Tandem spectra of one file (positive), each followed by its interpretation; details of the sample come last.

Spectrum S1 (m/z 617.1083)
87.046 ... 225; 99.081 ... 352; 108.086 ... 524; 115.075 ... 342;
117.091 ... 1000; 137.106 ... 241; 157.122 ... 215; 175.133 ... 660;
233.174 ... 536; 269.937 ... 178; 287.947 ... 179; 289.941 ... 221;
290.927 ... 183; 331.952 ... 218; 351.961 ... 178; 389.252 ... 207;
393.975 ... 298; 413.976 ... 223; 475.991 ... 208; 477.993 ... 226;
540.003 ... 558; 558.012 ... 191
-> Fragments with one fitting formula: 157.122 C9H17O2+, 115.075 C6H11O2+, 99.081 C6H11O+. No confident formula. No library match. Retention time: 8.9 min.

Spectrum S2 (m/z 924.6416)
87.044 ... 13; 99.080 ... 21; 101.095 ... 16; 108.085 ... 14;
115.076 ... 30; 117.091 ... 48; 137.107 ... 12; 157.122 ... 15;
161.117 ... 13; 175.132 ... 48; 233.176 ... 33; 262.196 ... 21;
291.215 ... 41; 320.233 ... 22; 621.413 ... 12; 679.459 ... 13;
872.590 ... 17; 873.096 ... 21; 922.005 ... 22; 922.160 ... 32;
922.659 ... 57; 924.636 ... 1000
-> Fragments with one fitting formula: 157.122 C9H17O2+, 137.107 C8H13N2+, 117.091 C6H13O2+, 99.080 C6H11O+, 87.044 C4H7O2+. No confident formula. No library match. Retention time: 8.9 min.

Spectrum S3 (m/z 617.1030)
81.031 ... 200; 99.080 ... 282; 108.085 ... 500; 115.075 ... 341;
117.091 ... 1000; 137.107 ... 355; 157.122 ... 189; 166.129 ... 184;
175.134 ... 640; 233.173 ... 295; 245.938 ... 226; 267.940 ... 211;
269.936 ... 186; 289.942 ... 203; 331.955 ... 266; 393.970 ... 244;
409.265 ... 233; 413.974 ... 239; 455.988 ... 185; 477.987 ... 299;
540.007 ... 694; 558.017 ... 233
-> Fragments with one fitting formula: 157.122 C9H17O2+, 137.107 C8H13N2+, 117.091 C6H13O2+, 115.075 C6H11O2+. No confident formula. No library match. Retention time: 8.9 min.

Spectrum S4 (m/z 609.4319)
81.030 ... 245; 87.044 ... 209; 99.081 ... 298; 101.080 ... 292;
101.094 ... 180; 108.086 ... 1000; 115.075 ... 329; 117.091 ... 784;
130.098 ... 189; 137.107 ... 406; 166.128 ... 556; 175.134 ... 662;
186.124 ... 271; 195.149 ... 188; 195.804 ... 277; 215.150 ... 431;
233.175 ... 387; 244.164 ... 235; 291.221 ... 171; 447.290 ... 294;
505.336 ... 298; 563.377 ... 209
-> Fragments with one fitting formula: 137.107 C8H13N2+, 130.098 C5H12N3O+, 117.091 C6H13O2+, 115.075 C6H11O2+, 87.044 C4H7O2+. No confident formula. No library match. Retention time: 8.9 min.

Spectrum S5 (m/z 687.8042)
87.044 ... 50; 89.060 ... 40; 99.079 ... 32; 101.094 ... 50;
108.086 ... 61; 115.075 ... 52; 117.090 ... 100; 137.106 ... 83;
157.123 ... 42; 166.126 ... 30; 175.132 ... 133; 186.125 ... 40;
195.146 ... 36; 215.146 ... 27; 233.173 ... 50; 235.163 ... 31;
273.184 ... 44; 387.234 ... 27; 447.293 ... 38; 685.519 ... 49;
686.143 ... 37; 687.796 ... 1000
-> Fragments with one fitting formula: 117.090 C6H13O2+, 115.075 C6H11O2+. No confident formula. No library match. Retention time: 8.9 min.

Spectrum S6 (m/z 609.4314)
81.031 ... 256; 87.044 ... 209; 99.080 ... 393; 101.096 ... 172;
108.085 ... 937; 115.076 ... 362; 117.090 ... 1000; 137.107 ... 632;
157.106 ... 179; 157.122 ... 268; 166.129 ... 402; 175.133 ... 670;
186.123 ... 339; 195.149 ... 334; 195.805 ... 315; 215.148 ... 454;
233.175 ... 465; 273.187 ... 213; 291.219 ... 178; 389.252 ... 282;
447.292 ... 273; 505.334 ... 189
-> Fragments with one fitting formula: 157.122 C9H17O2+, 137.107 C8H13N2+, 117.090 C6H13O2+, 101.096 C6H13O+, 99.080 C6H11O+, 87.044 C4H7O2+. No confident formula. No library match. Retention time: 8.9 min.

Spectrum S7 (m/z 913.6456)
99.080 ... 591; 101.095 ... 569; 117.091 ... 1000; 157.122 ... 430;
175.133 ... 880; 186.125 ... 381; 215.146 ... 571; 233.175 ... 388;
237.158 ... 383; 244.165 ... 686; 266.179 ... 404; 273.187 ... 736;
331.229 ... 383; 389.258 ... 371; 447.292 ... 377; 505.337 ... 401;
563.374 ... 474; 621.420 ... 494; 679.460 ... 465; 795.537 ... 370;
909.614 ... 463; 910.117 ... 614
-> Fragments with one fitting formula: 157.122 C9H17O2+, 117.091 C6H13O2+, 99.080 C6H11O+. No confident formula. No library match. Retention time: 8.9 min.

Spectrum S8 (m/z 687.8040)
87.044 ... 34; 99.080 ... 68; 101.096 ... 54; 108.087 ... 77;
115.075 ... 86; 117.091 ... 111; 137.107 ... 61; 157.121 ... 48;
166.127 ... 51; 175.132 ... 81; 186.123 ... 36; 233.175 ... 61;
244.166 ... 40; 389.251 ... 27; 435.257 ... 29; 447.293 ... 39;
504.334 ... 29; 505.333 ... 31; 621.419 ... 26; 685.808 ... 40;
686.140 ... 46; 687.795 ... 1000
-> Fragments with one fitting formula: 137.107 C8H13N2+, 117.091 C6H13O2+, 115.075 C6H11O2+, 101.096 C6H13O+, 99.080 C6H11O+, 87.044 C4H7O2+. No confident formula. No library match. Retention time: 8.9 min.

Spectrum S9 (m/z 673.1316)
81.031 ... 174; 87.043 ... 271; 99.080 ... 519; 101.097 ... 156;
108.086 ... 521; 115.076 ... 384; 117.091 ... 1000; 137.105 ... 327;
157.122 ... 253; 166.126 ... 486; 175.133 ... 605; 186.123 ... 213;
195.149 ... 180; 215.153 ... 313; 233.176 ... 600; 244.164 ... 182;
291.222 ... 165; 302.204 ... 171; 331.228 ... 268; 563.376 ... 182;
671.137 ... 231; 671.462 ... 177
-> Fragments with one fitting formula: 157.122 C9H17O2+, 117.091 C6H13O2+, 99.080 C6H11O+. No confident formula. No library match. Retention time: 8.9 min.

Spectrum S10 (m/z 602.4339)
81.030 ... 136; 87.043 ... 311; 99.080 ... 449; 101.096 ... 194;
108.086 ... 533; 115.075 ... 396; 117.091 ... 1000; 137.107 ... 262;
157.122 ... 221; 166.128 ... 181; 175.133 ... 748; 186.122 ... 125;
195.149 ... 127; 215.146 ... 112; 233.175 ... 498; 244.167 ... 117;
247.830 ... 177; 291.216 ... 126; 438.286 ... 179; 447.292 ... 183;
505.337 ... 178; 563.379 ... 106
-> Fragments with one fitting formula: 137.107 C8H13N2+, 117.091 C6H13O2+, 115.075 C6H11O2+, 101.096 C6H13O+, 99.080 C6H11O+, 87.043 C4H7O2+. No confident formula. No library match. Retention time: 8.9 min.

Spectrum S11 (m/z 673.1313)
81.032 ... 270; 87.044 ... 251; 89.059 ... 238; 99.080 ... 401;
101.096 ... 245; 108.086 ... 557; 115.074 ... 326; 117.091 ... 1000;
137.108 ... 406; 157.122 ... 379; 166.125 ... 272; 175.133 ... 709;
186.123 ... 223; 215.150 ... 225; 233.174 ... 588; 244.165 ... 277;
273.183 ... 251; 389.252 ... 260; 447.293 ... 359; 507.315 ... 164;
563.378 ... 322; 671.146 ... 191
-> Fragments with one fitting formula: 157.122 C9H17O2+, 117.091 C6H13O2+, 101.096 C6H13O+, 99.080 C6H11O+, 87.044 C4H7O2+. No confident formula. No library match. Retention time: 9.0 min.

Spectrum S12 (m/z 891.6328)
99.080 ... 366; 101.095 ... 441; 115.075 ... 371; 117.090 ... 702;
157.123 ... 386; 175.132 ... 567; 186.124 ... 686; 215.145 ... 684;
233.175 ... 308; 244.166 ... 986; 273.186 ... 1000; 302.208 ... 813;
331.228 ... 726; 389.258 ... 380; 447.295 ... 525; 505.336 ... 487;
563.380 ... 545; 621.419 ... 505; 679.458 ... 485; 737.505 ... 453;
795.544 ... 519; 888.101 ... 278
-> Fragments with one fitting formula: 117.090 C6H13O2+, 115.075 C6H11O2+, 101.095 C6H13O+, 99.080 C6H11O+. No confident formula. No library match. Retention time: 9.0 min.

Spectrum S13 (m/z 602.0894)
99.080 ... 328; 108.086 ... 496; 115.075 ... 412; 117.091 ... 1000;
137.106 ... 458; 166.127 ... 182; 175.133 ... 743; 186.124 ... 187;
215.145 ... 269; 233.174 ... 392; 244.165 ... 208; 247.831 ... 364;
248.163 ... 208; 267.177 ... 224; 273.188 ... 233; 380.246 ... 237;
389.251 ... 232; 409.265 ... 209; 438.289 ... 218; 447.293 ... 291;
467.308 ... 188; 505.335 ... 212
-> Fragments with one fitting formula: 117.091 C6H13O2+, 115.075 C6H11O2+, 99.080 C6H11O+. No confident formula. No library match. Retention time: 9.0 min.

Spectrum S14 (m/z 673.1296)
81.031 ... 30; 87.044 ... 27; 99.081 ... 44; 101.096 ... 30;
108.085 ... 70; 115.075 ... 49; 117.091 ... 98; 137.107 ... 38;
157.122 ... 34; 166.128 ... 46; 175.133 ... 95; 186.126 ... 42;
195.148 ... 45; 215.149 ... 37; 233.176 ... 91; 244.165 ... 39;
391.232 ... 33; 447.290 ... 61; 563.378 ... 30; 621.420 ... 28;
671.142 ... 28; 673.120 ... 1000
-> Fragments with one fitting formula: 157.122 C9H17O2+, 137.107 C8H13N2+, 117.091 C6H13O2+, 115.075 C6H11O2+, 101.096 C6H13O+, 87.044 C4H7O2+. No confident formula. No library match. Retention time: 9.0 min.

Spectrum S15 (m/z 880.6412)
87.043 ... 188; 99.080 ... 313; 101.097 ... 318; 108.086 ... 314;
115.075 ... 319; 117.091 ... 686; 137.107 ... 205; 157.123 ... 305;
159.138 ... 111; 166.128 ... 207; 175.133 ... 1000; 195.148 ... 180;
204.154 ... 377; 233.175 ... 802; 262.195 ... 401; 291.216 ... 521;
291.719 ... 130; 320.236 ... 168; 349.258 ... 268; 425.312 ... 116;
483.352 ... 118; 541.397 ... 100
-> Fragments with one fitting formula: 137.107 C8H13N2+, 117.091 C6H13O2+, 115.075 C6H11O2+. No confident formula. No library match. Retention time: 9.0 min.

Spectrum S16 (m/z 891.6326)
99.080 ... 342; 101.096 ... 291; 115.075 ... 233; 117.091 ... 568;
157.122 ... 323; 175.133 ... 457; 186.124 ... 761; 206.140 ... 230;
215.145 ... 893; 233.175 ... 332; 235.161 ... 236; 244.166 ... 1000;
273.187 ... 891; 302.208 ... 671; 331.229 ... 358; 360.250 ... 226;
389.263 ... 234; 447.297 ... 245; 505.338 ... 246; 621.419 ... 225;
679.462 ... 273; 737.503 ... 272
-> Fragments with one fitting formula: 157.122 C9H17O2+, 117.091 C6H13O2+, 115.075 C6H11O2+, 101.096 C6H13O+, 99.080 C6H11O+. No confident formula. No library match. Retention time: 9.0 min.

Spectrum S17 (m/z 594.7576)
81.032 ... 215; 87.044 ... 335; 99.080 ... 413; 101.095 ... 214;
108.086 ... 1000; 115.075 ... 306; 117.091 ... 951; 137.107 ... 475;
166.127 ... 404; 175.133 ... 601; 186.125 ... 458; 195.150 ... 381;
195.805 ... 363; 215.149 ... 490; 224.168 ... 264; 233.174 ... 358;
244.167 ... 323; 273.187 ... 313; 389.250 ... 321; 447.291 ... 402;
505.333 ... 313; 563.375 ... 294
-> Fragments with one fitting formula: 137.107 C8H13N2+, 117.091 C6H13O2+, 115.075 C6H11O2+, 101.095 C6H13O+, 99.080 C6H11O+, 87.044 C4H7O2+. No confident formula. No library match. Retention time: 9.0 min.

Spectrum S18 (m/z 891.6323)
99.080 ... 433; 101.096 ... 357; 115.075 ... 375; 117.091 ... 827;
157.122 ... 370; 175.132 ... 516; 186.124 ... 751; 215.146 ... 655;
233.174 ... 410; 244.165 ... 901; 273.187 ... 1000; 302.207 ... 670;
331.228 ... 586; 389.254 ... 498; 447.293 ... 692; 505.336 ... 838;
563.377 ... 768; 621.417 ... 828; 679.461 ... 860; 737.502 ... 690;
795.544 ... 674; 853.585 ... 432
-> Fragments with one fitting formula: 117.091 C6H13O2+, 115.075 C6H11O2+, 101.096 C6H13O+, 99.080 C6H11O+. No confident formula. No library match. Retention time: 9.0 min.

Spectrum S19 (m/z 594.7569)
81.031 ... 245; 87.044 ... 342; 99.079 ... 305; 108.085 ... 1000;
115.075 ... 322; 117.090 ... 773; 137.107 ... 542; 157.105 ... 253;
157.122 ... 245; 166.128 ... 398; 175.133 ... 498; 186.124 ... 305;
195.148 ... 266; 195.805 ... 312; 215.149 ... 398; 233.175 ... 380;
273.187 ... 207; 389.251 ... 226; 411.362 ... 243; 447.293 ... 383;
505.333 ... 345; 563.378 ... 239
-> Fragments with one fitting formula: 157.122 C9H17O2+, 137.107 C8H13N2+, 117.090 C6H13O2+, 115.075 C6H11O2+, 87.044 C4H7O2+. No confident formula. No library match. Retention time: 9.0 min.

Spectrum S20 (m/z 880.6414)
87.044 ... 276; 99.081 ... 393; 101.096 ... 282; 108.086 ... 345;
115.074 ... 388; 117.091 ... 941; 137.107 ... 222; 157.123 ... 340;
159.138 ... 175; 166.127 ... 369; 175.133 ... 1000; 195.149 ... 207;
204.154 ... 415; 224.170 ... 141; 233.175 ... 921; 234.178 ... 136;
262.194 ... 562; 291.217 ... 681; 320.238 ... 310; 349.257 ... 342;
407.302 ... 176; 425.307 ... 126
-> Fragments with one fitting formula: 159.138 C9H19O2+, 137.107 C8H13N2+, 87.044 C4H7O2+. No confident formula. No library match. Retention time: 9.0 min.

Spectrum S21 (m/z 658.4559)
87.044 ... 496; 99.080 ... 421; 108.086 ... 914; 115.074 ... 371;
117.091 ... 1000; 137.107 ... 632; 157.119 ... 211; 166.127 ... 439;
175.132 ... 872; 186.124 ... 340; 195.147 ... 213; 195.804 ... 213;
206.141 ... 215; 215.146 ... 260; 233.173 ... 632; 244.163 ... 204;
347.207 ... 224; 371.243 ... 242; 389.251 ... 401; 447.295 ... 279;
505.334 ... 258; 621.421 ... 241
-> Fragments with one fitting formula: 137.107 C8H13N2+, 117.091 C6H13O2+, 87.044 C4H7O2+. No confident formula. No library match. Retention time: 9.0 min.

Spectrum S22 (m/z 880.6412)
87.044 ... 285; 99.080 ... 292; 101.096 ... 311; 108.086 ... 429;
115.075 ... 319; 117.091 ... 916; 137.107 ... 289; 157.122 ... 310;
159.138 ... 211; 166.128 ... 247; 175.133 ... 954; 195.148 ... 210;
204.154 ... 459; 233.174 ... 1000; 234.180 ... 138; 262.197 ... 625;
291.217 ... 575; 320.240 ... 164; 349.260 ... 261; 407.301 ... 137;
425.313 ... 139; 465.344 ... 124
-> Fragments with one fitting formula: 159.138 C9H19O2+, 157.122 C9H17O2+, 137.107 C8H13N2+, 117.091 C6H13O2+, 115.075 C6H11O2+, 101.096 C6H13O+, 99.080 C6H11O+, 87.044 C4H7O2+. No confident formula. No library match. Retention time: 9.0 min.
